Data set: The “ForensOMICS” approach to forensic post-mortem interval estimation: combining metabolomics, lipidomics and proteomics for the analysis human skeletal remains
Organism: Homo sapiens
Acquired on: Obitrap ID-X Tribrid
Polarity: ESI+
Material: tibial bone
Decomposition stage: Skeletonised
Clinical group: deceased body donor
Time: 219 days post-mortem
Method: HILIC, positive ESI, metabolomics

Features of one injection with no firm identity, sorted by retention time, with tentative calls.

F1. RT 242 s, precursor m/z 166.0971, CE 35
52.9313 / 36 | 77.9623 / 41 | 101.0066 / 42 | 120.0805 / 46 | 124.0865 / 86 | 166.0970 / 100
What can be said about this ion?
Ion formula C8H12N3O+; adduct and structure open. A better scan would help confirm this.

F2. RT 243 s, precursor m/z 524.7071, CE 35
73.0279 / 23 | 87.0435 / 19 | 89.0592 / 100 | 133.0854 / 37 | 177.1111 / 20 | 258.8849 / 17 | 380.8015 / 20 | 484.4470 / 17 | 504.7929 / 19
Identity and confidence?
Unknown. The spectrum may be mixed.

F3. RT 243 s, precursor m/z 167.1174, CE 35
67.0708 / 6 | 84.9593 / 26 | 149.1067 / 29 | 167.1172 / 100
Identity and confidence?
Ion formula C9H15N2O+; adduct and structure open. A better scan would help confirm this.

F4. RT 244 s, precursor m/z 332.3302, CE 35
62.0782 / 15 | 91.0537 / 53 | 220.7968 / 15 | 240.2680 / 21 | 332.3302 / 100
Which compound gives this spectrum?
[M]+ of C23H42N; a weak lead is Benzyl-dimethyl-tetradecylammonium, CCCCCCCCCCCCCC[N+](C)(C)Cc1ccccc1 or something close to it. Likely class: Benzene and substituted derivatives.
Annotated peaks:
  332.3302 C23H42N+ (precursor)
  240.2680 C16H34N+ loss of C7H8
  91.0537 C7H7+
Candidates, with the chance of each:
  Benzyl-dimethyl-tetradecylammonium, CCCCCCCCCCCCCC[N+](C)(C)Cc1ccccc1 as [M]+: 60%
  Piptamine(antibiotic), CCCCCCCCCCCCCCCN(C)Cc1ccccc1 as [M+H]+: 6%
  not listed: 34%

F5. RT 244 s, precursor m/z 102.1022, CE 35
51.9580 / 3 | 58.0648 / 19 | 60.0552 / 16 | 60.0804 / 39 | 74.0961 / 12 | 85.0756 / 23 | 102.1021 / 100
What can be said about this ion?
Tentatively 2-propylguanidine, CCCN=C(N)N (C4H11N3, [M+H]+). Likely class: Organonitrogen compounds.
Annotated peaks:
  102.1021 C4H12N3+ (precursor)
  85.0756 C4H9N2+ loss of NH3
  60.0804 C3H10N+ loss of CH2N2
  58.0648 C3H8N+ loss of CH4N2
Candidates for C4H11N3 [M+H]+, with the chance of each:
  2-propylguanidine, CCCN=C(N)N: 52%
  not listed: 48%

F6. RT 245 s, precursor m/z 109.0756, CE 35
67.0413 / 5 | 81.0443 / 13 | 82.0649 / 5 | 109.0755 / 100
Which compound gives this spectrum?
C6H9N2+; most likely C6H8N2 as [M+H]+. No structure assigned.
Annotated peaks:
  109.0755 C6H9N2+ (precursor)
  82.0649 C5H8N+ loss of HCN
  81.0443 C4H5N2+ loss of C2H4

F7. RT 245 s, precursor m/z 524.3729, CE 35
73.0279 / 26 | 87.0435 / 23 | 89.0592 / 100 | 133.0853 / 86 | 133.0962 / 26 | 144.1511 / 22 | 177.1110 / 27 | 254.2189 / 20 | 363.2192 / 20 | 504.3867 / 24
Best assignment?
Not annotated. The spectrum may be mixed.

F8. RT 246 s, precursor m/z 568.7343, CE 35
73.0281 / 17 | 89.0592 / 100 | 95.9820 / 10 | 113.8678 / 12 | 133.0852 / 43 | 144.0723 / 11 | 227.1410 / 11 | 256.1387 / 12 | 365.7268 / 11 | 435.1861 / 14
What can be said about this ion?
Not annotated. The spectrum may be mixed.

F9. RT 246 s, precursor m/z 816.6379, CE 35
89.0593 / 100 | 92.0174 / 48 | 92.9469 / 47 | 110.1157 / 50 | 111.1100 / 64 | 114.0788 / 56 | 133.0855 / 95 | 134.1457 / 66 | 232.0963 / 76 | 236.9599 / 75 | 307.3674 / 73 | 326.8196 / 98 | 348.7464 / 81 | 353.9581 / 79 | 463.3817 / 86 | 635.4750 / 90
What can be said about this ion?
Best ion formula, uncertain: C42H90NO13+. A better scan would help confirm this. Some main peaks are unassigned, so the spectrum may be mixed.

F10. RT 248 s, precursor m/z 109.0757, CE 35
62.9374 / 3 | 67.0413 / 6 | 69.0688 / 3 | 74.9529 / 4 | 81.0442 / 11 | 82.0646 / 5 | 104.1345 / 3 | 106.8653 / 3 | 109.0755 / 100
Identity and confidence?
C6H9N2+; most likely C6H8N2 as [M+H]+. No structure assigned.
Annotated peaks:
  109.0755 C6H9N2+ (precursor)
  82.0646 C5H8N+ loss of HCN
  81.0442 C4H5N2+ loss of C2H4
  69.0688 C5H9+ loss of CN2

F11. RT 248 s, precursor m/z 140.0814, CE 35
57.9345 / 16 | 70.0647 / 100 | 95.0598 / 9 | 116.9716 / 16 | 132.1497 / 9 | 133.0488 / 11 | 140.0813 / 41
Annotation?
C6H10N3O+; most likely C6H9N3O as [M+H]+. No structure assigned. A better scan would help confirm this.
Annotated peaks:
  140.0813 C6H10N3O+ (precursor)
  95.0598 C5H7N2+ loss of CH3NO
  70.0647 C4H8N+ loss of C2H2N2O

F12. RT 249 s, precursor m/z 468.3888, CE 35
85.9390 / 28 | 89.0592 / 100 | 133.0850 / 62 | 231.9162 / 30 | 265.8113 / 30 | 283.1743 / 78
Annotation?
C24H54NO7+; most likely C24H50O7 as [M+NH4]+. No structure assigned. Likely class: Organooxygen compounds.
Annotated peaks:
  283.1743 C12H27O7+
Candidates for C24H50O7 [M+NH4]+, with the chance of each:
  Hexaethylene glycol monododecyl ether, CCCCCCCCCCCCOCCOCCOCCOCCOCCOCCO: 14%
  CCCCCCCCCCC(C)OCCOCCOCCOCCOCCOCCO (in silico): 10%
  CC(C)CC(C)CC(CC(C)C)OCCOCCOCCOCCOCCOCCO: 5%
  not listed: 71%

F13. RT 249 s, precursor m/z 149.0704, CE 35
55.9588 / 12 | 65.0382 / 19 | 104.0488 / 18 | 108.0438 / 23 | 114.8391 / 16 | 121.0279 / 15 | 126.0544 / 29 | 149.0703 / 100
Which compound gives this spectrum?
Best ion formula, uncertain: C8H9N2O+. The spectrum may be mixed.

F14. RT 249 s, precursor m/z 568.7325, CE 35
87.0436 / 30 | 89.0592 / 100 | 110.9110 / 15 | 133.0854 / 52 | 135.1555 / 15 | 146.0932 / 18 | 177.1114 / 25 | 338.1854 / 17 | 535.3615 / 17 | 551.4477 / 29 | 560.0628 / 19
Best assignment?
No confident match or formula. The spectrum may be mixed.

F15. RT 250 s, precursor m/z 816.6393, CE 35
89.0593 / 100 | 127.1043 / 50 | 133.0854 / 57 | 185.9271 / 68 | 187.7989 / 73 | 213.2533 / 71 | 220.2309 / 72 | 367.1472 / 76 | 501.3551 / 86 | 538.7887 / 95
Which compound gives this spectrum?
Best ion formula, uncertain: C42H90NO13+. A better scan would help confirm this. Some main peaks are unassigned, so the spectrum may be mixed.

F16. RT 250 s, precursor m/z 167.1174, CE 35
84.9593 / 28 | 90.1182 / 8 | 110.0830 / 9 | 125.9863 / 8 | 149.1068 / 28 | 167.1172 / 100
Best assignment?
C9H15N2O+; most likely C9H14N2O as [M+H]+. No structure assigned.
